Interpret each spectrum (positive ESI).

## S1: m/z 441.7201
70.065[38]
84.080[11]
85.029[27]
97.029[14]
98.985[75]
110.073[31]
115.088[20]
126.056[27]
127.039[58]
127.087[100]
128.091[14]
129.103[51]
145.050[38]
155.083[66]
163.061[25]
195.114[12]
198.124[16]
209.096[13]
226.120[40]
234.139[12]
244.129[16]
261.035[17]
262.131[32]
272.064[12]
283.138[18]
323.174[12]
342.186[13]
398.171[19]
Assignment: Fragments with one fitting formula: 115.088 C5H11N2O+, 85.029 C4H5O2+, 70.065 C4H8N+. Commonly read as 70.065 (proline immonium), though other structures fit. Eluted at 0.4 min.

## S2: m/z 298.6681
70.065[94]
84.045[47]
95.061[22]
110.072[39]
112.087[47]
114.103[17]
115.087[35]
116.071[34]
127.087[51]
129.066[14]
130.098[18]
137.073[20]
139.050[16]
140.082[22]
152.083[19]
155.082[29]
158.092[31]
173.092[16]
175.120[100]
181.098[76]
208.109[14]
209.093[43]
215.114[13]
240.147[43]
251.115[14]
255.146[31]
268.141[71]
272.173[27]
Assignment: Fragments with one fitting formula: 95.061 C5H7N2+, 84.045 C4H6NO+, 70.065 C4H8N+. Commonly read as 84.045 (glutamate or glutamine fragment), 70.065 (proline immonium), though other structures fit. Eluted at 0.4 min.

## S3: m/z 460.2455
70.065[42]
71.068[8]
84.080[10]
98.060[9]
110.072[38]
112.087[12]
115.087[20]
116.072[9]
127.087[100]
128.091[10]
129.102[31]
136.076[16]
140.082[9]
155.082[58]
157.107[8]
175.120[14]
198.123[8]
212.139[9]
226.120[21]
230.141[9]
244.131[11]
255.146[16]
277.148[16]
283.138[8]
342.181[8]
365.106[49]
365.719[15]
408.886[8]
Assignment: Fragments with one fitting formula: 140.082 C6H10N3O+, 116.072 C5H10NO2+, 115.087 C5H11N2O+, 84.080 C5H10N+, 70.065 C4H8N+. Commonly read as 70.065 (proline immonium), though other structures fit. Eluted at 0.5 min.

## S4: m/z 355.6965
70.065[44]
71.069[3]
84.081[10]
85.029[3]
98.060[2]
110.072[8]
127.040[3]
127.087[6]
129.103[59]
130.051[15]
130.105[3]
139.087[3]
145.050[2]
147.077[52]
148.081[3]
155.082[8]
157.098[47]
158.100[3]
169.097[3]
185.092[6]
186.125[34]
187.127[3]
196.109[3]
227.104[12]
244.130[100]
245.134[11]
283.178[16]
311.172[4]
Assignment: Fragments with one fitting formula: 130.051 C5H8NO3+, 84.081 C5H10N+, 70.065 C4H8N+. Commonly read as 70.065 (proline immonium), though other structures fit. Eluted at 0.5 min.

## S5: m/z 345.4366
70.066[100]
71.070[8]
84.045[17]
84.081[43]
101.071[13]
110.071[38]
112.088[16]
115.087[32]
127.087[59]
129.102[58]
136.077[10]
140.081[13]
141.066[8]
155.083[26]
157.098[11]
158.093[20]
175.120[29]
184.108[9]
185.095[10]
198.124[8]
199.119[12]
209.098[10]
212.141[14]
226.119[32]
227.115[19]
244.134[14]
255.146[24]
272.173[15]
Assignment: Fragments with one fitting formula: 141.066 C6H9N2O2+, 136.077 C8H10NO+, 115.087 C5H11N2O+, 101.071 C4H9N2O+, 84.081 C5H10N+, 84.045 C4H6NO+, 70.066 C4H8N+. Commonly read as 84.081 (lysine or pipecolate immonium), 84.045 (glutamate or glutamine fragment), 70.066 (proline immonium), though other structures fit. Eluted at 0.5 min.

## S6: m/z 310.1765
70.065[26] C4H8N+
83.061[4] C4H7N2+
84.045[6] C4H6NO+
84.080[6] C5H10N+
93.046[3]
98.060[17] C5H8NO+
103.055[3]
110.072[21] C5H8N3+
116.071[24] C5H10NO2+
119.048[3]
120.081[3]
126.055[8] C6H8NO2+
131.003[5]
136.076[29] C8H10NO+
137.081[4]
138.067[3]
147.043[3]
149.013[4]
157.111[2]
165.056[8] C9H9O3+
167.116[3]
182.081[6] C9H12NO3+
195.113[4] C10H15N2O2+
213.124[100] C10H17N2O3+ (C5H7NO lost)
214.127[10]
277.136[2]
292.130[3]
310.176[6] precursor
Assignment: Likely Pro-Pro-Pro, O=C(O)C1CCCN1C(=O)C1CCCN1C(=O)C1CCCN1 or a close isomer (C15H23N3O4, [M+H]+). Likely class: Polypeptides. Eluted at 0.5 min.
Structure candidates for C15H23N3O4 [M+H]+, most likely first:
- Pro-Pro-Pro, O=C(O)C1CCCN1C(=O)C1CCCN1C(=O)C1CCCN1: 0.70
- something else: 0.30

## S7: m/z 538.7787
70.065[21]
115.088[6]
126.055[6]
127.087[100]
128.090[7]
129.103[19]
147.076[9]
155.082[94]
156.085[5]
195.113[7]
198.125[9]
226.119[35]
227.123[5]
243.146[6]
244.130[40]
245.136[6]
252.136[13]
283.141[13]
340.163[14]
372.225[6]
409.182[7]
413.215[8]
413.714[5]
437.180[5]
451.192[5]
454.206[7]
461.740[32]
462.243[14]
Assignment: Fragments with one fitting formula: 147.076 C5H11N2O3+, 115.088 C5H11N2O+, 70.065 C4H8N+. Commonly read as 70.065 (proline immonium), though other structures fit. Eluted at 0.6 min.

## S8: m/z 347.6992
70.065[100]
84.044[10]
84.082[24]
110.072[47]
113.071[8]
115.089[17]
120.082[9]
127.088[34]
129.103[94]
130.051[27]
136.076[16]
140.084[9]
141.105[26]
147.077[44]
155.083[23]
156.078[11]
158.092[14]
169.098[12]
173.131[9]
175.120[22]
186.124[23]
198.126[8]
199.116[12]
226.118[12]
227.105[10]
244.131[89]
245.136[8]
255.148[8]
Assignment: Fragments with one fitting formula: 130.051 C5H8NO3+, 127.088 C6H11N2O+, 120.082 C8H10N+, 113.071 C5H9N2O+, 84.082 C5H10N+, 70.065 C4H8N+. Commonly read as 84.082 (lysine or pipecolate immonium), 70.065 (proline immonium), though other structures fit. Eluted at 0.6 min.

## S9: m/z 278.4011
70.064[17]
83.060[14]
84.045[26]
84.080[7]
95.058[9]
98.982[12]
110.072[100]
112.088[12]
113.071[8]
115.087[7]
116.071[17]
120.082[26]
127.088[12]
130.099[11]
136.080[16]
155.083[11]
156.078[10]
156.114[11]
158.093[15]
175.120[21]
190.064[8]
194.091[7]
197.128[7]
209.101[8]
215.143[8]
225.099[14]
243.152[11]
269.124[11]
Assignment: Not annotated. Eluted at 0.6 min.

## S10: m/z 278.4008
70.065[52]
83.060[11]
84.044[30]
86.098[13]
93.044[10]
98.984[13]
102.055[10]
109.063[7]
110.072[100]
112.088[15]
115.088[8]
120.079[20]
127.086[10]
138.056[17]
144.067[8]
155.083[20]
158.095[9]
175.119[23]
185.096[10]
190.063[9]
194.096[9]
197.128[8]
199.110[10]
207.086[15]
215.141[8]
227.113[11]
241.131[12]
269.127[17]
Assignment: Fragments with one fitting formula: 70.065 C4H8N+. Commonly read as 70.065 (proline immonium), though other structures fit. Eluted at 0.6 min.

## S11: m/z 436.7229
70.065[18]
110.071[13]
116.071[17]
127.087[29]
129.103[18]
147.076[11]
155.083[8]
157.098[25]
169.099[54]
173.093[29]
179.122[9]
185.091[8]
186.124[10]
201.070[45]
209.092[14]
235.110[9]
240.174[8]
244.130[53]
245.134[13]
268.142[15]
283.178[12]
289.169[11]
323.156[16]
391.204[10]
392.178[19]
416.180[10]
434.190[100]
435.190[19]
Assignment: Fragments with one fitting formula: 147.076 C5H11N2O3+, 129.103 C6H13N2O+, 116.071 C5H10NO2+, 70.065 C4H8N+. Commonly read as 70.065 (proline immonium), though other structures fit. Eluted at 0.6 min.

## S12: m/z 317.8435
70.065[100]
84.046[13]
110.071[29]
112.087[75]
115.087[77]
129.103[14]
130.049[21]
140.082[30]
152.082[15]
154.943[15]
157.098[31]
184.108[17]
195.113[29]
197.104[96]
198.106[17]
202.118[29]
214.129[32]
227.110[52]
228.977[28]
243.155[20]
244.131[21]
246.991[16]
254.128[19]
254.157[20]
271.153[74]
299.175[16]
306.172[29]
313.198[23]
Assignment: Fragments with one fitting formula: 115.087 C5H11N2O+, 112.087 C5H10N3+, 84.046 C4H6NO+, 70.065 C4H8N+. Commonly read as 70.065 (proline immonium), though other structures fit. Eluted at 0.6 min.

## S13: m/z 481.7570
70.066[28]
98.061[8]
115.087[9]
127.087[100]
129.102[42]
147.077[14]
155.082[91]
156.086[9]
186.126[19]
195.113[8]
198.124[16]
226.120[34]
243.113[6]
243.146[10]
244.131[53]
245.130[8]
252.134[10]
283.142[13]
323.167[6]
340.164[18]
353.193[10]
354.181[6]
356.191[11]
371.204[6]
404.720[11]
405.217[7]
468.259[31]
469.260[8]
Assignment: Fragments with one fitting formula: 115.087 C5H11N2O+, 70.066 C4H8N+. Commonly read as 70.066 (proline immonium), though other structures fit. Eluted at 0.7 min.

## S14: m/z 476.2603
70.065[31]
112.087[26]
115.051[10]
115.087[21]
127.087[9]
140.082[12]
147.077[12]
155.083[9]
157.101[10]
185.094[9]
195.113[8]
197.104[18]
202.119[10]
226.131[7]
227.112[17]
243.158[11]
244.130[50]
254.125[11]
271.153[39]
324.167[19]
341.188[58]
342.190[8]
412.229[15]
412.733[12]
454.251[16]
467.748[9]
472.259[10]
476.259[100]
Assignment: Fragments with one fitting formula: 140.082 C6H10N3O+, 115.087 C5H11N2O+, 70.065 C4H8N+. Commonly read as 70.065 (proline immonium), though other structures fit. Eluted at 0.7 min.

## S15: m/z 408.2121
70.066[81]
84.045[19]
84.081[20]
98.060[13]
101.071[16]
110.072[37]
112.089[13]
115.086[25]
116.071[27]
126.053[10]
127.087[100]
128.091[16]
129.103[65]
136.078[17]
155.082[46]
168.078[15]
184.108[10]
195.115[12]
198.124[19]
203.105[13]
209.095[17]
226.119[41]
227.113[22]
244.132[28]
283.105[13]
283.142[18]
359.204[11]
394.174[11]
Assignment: Fragments with one fitting formula: 116.071 C5H10NO2+, 115.086 C5H11N2O+, 101.071 C4H9N2O+, 84.081 C5H10N+, 84.045 C4H6NO+, 70.066 C4H8N+. Commonly read as 84.081 (lysine or pipecolate immonium), 84.045 (glutamate or glutamine fragment), 70.066 (proline immonium), though other structures fit. Eluted at 0.7 min.

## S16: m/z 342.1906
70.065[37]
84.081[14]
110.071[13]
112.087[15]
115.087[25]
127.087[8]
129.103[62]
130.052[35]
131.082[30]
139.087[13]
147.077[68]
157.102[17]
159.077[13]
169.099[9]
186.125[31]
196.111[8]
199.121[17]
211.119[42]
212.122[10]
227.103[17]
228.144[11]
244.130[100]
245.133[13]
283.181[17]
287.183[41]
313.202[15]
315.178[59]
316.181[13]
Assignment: Losses from the precursor: HCN to 315.178. Fragments with one fitting formula: 157.102 C12H13+, 129.103 C6H13N2O+, 115.087 C5H11N2O+, 84.081 C5H10N+, 70.065 C4H8N+. Commonly read as 70.065 (proline immonium), though other structures fit. Eluted at 0.7 min.

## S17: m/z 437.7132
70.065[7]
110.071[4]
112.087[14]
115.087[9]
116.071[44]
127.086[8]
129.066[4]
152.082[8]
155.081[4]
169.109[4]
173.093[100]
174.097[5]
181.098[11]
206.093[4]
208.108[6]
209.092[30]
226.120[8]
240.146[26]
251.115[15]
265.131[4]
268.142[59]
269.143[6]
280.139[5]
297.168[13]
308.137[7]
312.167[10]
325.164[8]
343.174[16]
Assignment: Fragments with one fitting formula: 116.071 C5H10NO2+, 115.087 C5H11N2O+, 70.065 C4H8N+. Eluted at 0.8 min.

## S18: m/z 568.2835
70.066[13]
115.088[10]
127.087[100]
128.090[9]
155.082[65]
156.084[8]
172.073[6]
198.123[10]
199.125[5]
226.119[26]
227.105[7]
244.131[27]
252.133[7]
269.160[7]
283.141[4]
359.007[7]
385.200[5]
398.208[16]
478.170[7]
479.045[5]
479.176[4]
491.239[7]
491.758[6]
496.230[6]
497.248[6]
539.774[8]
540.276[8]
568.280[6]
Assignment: Fragments with one fitting formula: 115.088 C5H11N2O+, 70.066 C4H8N+. Eluted at 0.8 min.

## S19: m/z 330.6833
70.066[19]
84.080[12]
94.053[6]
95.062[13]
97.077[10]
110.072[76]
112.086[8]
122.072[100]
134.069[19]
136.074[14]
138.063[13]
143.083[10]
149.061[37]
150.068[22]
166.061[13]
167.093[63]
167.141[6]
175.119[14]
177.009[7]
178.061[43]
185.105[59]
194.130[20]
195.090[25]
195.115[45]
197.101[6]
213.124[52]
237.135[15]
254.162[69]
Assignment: Fragments with one fitting formula: 97.077 C5H9N2+, 84.080 C5H10N+, 70.066 C4H8N+. Commonly read as 70.066 (proline immonium), though other structures fit. Eluted at 0.8 min.

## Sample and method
Species: Homo sapiens
Instrument: maXis
Study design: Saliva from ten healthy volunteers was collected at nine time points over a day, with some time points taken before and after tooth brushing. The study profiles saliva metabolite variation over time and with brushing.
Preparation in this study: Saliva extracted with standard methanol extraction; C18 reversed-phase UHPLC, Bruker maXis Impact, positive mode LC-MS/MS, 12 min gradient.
Method: Vials
Time: time point 8
Material: saliva
Extract: methanol
Project: SEED - Saliva Metabolomics
